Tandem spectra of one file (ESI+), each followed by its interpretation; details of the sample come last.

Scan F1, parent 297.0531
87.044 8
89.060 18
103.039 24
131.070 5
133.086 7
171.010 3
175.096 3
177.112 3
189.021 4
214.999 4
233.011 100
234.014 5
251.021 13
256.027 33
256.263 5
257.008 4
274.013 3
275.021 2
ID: Low-mass fragments fit 131.070 C6H11O3+, 103.039 C4H7O3+, 89.060 C4H9O2+, 87.044 C4H7O2+. Commonly read as 89.060 (polyethylene glycol unit), though other structures fit. Formula: undetermined. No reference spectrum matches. tR 1.6 min.

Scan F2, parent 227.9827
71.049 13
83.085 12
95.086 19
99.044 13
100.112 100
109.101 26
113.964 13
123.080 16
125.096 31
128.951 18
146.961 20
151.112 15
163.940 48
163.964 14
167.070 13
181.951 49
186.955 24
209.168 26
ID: Probably not a sample metabolite as such: iron adduct ion, FeC6H8N2O4+. A better scan would help confirm this. Estimated probability 0.80. tR 1.6 min.

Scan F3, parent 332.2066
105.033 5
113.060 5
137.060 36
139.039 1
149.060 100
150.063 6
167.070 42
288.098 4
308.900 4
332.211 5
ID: C16H30NO6+; most likely C16H26O6 as [M+NH4]+. No structure assigned. A better scan would help confirm this. Estimated probability 0.72. tR 1.6 min.
Peaks:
  105.033 = C7H5O+
  113.060 = C6H9O2+
  137.060 = C8H9O2+
  149.060 = C9H9O2+
  167.070 = C9H11O3+

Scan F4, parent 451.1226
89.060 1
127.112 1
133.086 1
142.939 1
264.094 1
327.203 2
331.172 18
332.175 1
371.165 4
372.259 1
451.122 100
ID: Losses from the precursor: SO3 to 371.165. Low-mass fragments fit 133.086 C6H13O3+. Formula: undetermined. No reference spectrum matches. tR 1.6 min.

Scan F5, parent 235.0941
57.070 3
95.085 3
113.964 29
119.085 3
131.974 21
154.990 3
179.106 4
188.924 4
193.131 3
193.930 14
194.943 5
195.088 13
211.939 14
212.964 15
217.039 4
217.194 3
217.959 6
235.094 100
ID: Tentative composition C11H16NaO4+. A better scan would help confirm this. tR 1.6 min.

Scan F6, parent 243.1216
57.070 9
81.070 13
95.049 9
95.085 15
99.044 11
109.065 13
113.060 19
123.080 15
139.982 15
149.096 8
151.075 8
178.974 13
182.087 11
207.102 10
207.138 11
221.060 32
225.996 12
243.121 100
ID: Tentative composition C11H16N4NaO+. tR 1.6 min.

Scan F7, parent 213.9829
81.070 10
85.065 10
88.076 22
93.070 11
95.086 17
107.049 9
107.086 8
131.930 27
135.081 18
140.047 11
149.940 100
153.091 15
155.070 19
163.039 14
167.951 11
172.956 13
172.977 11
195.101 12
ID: Formula: undetermined. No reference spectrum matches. tR 1.6 min.

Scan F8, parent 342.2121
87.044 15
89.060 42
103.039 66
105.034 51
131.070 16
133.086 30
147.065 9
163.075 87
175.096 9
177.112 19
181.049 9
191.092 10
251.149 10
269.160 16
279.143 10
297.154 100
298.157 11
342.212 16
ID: C14H32NO8+; most likely C14H28O8 as [M+NH4]+. No structure assigned. Estimated probability 0.88. tR 1.6 min.
Peaks:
  87.044 = C4H7O2+
  89.060 = C4H9O2+
  103.039 = C4H7O3+
  105.034 = C7H5O+
  131.070 = C6H11O3+
  133.086 = C6H13O3+
  147.065 = C6H11O4+
  163.075 = C10H11O2+
  175.096 = C8H15O4+
  177.112 = C8H17O4+
  181.049 = C9H9O4+
  251.149 = C11H23O6+ (C3H9NO2 lost)
  269.160 = C11H25O7+ (C3H7NO lost)
  279.143 = C12H23O7+ (C2H9NO lost)
  297.154 = C12H25O8+ (C2H7N lost)
  342.212 = C14H32NO8+ (precursor)
Candidates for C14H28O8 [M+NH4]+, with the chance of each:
  CCOC(=O)COCCOCCOCCOCCOCCO, p=0.12
  something else, p=0.88

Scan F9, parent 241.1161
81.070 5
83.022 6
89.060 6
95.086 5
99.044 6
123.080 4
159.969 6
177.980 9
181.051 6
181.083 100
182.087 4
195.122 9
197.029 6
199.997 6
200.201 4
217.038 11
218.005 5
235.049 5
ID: Low-mass fragments fit 99.044 C5H7O2+, 89.060 C4H9O2+. Formula: undetermined. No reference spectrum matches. tR 1.7 min.

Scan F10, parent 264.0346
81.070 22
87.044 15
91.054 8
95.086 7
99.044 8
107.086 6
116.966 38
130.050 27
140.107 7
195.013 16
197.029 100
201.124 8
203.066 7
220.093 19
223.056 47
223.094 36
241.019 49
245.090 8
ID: Low-mass fragments fit 130.050 C5H8NO3+, 99.044 C5H7O2+. Formula: undetermined. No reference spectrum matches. tR 1.7 min.

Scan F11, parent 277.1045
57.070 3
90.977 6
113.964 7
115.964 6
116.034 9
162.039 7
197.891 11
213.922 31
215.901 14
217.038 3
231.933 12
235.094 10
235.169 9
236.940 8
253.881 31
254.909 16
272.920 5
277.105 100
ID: Tentative composition C13H18NaO5+. A better scan would help confirm this. tR 1.7 min.

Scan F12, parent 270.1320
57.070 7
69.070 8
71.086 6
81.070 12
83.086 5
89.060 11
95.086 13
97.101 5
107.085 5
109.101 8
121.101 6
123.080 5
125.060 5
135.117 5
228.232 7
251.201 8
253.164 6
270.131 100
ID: Tentative composition C11H21NNaO5+. Another ion of the same compound would help confirm this. Estimated probability 0.69. tR 1.7 min.
Peaks:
  57.070 = C4H9+
  69.070 = C5H9+
  71.086 = C5H11+
  81.070 = C6H9+
  83.086 = C6H11+
  89.060 = C4H9O2+
  95.086 = C7H11+
  97.101 = C7H13+
  107.085 = C8H11+
  109.101 = C8H13+
  121.101 = C9H13+
  123.080 = C8H11O+
  125.060 = C7H9O2+
  135.117 = C10H15+
  270.131 = C11H21NNaO5+ (precursor)

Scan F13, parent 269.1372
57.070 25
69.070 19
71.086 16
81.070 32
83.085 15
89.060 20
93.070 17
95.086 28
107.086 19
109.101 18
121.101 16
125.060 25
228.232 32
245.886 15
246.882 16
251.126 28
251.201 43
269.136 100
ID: Losses from the precursor: H2O to 251.126. Low-mass fragments fit 125.060 C7H9O2+, 121.101 C9H13+, 109.101 C8H13+, 107.086 C8H11+, 95.086 C7H11+, 93.070 C7H9+, 89.060 C4H9O2+, 83.085 C6H11+, 81.070 C6H9+, 71.086 C5H11+, 69.070 C5H9+, 57.070 C4H9+. Commonly read as 89.060 (polyethylene glycol unit), though other structures fit. Formula: undetermined. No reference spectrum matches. tR 1.7 min.

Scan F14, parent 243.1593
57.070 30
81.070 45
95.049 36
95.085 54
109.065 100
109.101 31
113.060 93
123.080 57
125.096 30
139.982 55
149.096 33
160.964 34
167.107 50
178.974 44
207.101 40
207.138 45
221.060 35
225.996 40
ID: Losses from the precursor: 2 H2O to 207.138. Low-mass fragments fit 167.107 C10H15O2+, 125.096 C8H13O+, 123.080 C8H11O+, 113.060 C6H9O2+, 109.101 C8H13+, 109.065 C7H9O+, 95.085 C7H11+, 95.049 C6H7O+, 81.070 C6H9+, 57.070 C4H9+. Formula: undetermined. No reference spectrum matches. tR 1.7 min.

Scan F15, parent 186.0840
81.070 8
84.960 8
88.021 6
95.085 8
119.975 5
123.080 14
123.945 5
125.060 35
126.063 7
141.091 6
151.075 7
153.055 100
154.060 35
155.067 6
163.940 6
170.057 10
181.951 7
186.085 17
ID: C9H13O4+; most likely C9H12O4 as [M+H]+. No structure assigned. What was isolated is the M+1 isotope of that ion. Estimated probability 0.92. tR 1.7 min.

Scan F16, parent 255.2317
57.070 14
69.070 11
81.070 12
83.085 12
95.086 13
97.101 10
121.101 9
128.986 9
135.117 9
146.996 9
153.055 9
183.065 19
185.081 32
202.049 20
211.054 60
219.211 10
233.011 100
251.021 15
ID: Composition C16H31O2+; not identified further. Much of the strong signal is not assigned to this ion. tR 1.8 min.

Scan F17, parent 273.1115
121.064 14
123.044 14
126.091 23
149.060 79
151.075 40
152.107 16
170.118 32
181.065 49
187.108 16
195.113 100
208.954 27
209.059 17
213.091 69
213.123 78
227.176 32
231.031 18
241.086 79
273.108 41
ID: C16H17O4+; most likely C16H16O4 as [M+H]+. No structure assigned. Estimated probability 0.98. tR 1.8 min.
Peaks:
  121.064 = C8H9O+
  123.044 = C7H7O2+
  149.060 = C9H9O2+
  151.075 = C9H11O2+
  181.065 = C13H9O+ (C3H8O3 lost)
  209.059 = C14H9O2+ (C2H8O2 lost)
  213.091 = C14H13O2+ (C2H4O2 lost)
  241.086 = C15H13O3+ (CH4O lost)
Candidates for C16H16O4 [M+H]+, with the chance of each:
  3,3'-dimethoxystilbene-4,4'-diol, COc1cc(C=Cc2ccc(O)c(OC)c2)ccc1O, p=0.13
  something else, p=0.87

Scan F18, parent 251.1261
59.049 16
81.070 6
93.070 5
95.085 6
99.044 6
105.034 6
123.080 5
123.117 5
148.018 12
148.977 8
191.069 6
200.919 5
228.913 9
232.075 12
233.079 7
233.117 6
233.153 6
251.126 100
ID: Tentative composition C12H20NaO4+. Estimated probability 0.59. tR 1.8 min.
Peaks:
  59.049 = C3H7O+
  81.070 = C6H9+
  93.070 = C7H9+
  95.085 = C7H11+
  99.044 = C5H7O2+
  105.034 = C7H5O+
  123.080 = C8H11O+
  123.117 = C9H15+
  191.069 = C9H12NaO3+ (C3H8O lost)
  251.126 = C12H20NaO4+ (precursor)

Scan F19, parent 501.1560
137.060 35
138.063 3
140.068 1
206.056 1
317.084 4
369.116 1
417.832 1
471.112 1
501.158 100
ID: Tentatively Kelampayoside A, COc1cc(OC2OC(COC3OCC(O)(CO)C3O)C(O)C(O)C2O)cc(OC)c1OC or a related isomer (C20H30O13, [M+Na]+). Estimated probability 0.61. tR 1.8 min.
Peaks:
  137.060 = C8H9O2+
  317.084 = C11H18NaO9+
  501.158 = C20H30NaO13+ (precursor)
Candidates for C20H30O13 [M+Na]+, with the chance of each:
  Kelampayoside A, COc1cc(OC2OC(COC3OCC(O)(CO)C3O)C(O)C(O)C2O)cc(OC)c1OC, p=0.10
  COc1cc(OC2OC(COC3OCC(O)C(O)C3O)C(O)C(O)C2O)cc(OC)c1OC, p=0.05
  something else, p=0.85

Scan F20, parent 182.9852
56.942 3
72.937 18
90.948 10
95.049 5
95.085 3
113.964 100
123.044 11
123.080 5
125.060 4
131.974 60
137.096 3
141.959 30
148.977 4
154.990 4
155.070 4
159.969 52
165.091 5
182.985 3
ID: Likely inorganic or metal-containing ion. Estimated probability 0.80. tR 1.8 min.

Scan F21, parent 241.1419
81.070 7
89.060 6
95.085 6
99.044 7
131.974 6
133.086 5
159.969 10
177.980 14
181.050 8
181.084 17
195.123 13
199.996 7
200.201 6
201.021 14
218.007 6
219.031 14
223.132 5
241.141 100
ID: Losses from the precursor: H2O to 223.132. Low-mass fragments fit 133.086 C6H13O3+, 99.044 C5H7O2+, 95.085 C7H11+, 89.060 C4H9O2+, 81.070 C6H9+. Commonly read as 133.086 (polyethylene glycol unit), 89.060 (polyethylene glycol unit), though other structures fit. Formula: undetermined. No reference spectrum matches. tR 1.8 min.

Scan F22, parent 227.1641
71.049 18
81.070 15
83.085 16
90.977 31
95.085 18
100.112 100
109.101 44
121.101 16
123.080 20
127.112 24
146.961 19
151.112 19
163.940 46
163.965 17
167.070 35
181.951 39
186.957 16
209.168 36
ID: C13H23O3+; most likely C13H22O3 as [M+H]+. No structure assigned. tR 1.8 min.

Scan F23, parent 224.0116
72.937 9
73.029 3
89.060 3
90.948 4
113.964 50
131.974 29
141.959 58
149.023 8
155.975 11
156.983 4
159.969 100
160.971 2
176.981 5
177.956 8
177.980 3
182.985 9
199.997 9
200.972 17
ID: Likely inorganic or metal-containing ion. Estimated probability 0.80. tR 1.8 min.

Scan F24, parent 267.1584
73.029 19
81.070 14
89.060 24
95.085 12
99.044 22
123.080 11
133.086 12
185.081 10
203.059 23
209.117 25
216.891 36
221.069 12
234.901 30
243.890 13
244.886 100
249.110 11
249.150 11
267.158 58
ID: Tentative composition C15H23O4+. A better scan would help confirm this. tR 1.9 min.

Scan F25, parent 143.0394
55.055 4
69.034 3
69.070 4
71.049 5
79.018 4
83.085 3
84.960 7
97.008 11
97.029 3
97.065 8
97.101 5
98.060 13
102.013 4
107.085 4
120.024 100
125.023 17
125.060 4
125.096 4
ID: Low-mass fragments fit 98.060 C5H8NO+, 97.065 C6H9O+, 71.049 C4H7O+. Formula: undetermined. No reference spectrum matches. tR 1.9 min.

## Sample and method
Mass spectrometer: Q Exactive
Run type: pooled QC
Method: C18 positive ESI Q Exactive Plus
Title: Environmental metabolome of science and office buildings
